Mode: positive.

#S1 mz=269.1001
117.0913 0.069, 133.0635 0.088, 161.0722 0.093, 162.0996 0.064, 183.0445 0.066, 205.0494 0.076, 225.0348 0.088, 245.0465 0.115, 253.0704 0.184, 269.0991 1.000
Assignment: Best ion formula, uncertain: C11H18NaO6+. This ion alone may not settle the call. Retention 0.6 min.

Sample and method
Source: Homo sapiens
Acquired on: maXis impact HD
Preparation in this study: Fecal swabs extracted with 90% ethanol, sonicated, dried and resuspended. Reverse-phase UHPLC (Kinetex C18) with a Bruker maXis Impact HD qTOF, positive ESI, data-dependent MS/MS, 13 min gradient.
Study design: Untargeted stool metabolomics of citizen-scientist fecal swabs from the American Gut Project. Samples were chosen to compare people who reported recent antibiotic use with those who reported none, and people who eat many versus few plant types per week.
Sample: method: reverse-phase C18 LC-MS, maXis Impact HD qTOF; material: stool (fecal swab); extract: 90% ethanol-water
Data set: American Gut Phase 1 - Metabolomics
Repository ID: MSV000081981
